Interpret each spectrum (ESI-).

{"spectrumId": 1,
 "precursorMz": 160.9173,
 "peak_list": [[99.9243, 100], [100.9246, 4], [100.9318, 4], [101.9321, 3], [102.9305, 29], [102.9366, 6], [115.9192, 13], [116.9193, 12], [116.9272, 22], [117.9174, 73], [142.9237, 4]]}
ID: Reads as inorganic or metal-containing ion. The spectrum may be mixed. Retention time: 19.2 min. Energy setting: 21.5.

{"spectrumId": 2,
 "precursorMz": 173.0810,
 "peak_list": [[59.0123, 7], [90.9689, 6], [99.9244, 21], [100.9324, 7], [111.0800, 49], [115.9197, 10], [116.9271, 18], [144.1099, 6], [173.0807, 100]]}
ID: Reads as inorganic or metal-containing ion. This scan alone may not settle the call. Retention time: 19.2 min. Energy setting: 21.5.

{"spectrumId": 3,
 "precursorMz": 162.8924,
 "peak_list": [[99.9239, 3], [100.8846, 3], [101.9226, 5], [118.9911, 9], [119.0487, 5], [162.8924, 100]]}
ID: Reads as inorganic or metal-containing ion. This scan alone may not settle the call. Retention time: 19.2 min. Energy setting: 21.5.

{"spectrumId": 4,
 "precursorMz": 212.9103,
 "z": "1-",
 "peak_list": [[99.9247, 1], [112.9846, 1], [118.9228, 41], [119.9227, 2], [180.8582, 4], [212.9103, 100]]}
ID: Reads as inorganic or metal-containing ion. Retention time: 19.2 min. Energy setting: 21.5.

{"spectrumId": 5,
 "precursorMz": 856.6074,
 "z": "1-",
 "peak_list": [[78.9571, 6], [130.0475, 6], [152.9940, 9], [158.9745, 7], [189.9583, 6], [237.9398, 6, "C4HNO9P-"], [279.2312, 9], [353.3438, 17], [367.7892, 6], [475.3141, 7], [489.3325, 33], [501.6010, 7], [507.3453, 12, "C26H52O7P-"], [547.9985, 6], [769.5753, 100, "C44H82O8P- (C3H5NO2 lost)"], [786.2341, 8], [788.7869, 7], [851.3597, 8], [856.6066, 47, "C47H87NO10P- (precursor)"]]}
ID: Lipid PS 41:2 (C47H88NO10P, [M-H]-); chains and positions are not fixed. This scan alone may not settle the call. Retention time: 19.2 min. Energy setting: 21.5.

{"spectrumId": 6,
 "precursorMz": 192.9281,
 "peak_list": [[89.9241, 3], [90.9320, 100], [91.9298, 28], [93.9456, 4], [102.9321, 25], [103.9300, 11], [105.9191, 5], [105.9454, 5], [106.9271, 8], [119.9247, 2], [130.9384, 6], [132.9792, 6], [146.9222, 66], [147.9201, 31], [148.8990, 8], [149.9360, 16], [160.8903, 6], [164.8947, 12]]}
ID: Reads as inorganic or metal-containing ion. Retention time: 19.2 min. Energy setting: 21.5.

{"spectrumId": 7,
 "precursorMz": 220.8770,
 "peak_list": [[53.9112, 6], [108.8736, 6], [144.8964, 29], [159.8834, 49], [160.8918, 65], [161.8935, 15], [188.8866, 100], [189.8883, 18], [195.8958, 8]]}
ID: Reads as inorganic or metal-containing ion. Retention time: 19.2 min. Energy setting: 21.5.

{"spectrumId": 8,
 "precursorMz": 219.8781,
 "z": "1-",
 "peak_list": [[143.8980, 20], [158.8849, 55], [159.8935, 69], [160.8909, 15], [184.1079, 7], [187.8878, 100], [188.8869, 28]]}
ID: Reads as inorganic or metal-containing ion. Retention time: 19.2 min. Energy setting: 21.5.

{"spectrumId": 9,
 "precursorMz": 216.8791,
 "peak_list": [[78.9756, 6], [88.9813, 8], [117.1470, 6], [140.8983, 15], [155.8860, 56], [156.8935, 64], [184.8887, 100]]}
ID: Reads as inorganic or metal-containing ion. Retention time: 19.2 min. Energy setting: 21.5.

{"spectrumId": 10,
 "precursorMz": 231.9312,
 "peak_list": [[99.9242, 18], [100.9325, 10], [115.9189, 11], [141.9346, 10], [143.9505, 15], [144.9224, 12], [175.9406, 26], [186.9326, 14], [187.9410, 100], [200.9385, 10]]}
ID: Reads as inorganic or metal-containing ion. Retention time: 19.2 min. Energy setting: 21.5.

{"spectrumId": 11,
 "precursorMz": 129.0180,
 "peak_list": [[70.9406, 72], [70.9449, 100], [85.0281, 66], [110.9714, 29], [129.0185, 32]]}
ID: Reads as inorganic or metal-containing ion. This scan alone may not settle the call. The spectrum may be mixed. Retention time: 19.2 min. Energy setting: 21.5.

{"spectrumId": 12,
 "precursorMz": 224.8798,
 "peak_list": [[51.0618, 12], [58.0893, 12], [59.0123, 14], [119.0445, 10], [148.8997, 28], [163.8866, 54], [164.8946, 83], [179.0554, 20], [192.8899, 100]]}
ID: Reads as inorganic or metal-containing ion. Retention time: 19.3 min. Energy setting: 21.5.

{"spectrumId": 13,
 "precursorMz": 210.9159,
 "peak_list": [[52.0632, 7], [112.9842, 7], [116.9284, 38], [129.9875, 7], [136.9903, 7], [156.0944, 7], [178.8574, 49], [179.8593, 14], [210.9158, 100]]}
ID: Reads as inorganic or metal-containing ion. Retention time: 19.3 min. Energy setting: 21.5.

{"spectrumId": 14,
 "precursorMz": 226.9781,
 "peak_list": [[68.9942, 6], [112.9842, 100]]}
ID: Reads as inorganic or metal-containing ion. This scan alone may not settle the call. Retention time: 19.3 min. Energy setting: 21.5.

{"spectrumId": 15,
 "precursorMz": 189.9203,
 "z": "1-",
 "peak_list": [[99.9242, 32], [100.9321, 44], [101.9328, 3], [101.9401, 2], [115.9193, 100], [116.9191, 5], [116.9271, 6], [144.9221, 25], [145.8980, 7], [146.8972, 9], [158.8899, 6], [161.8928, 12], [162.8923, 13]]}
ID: Reads as inorganic or metal-containing ion. Retention time: 19.3 min. Energy setting: 21.5.

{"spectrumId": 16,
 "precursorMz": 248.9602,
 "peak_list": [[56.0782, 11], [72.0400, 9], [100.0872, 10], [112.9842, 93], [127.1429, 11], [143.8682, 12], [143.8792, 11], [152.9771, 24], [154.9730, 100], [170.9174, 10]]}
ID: Reads as inorganic or metal-containing ion. Retention time: 19.3 min. Energy setting: 21.5.

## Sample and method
Sample origin: Solanum lycopersicum
Instrument: Thermo Q Exactive Plus Orbitrap
Strain: Moneymaker
Method: C30 reversed phase, negative mode
Treatment: hypoxia (48 h waterlogging)
Material: roots
Extract: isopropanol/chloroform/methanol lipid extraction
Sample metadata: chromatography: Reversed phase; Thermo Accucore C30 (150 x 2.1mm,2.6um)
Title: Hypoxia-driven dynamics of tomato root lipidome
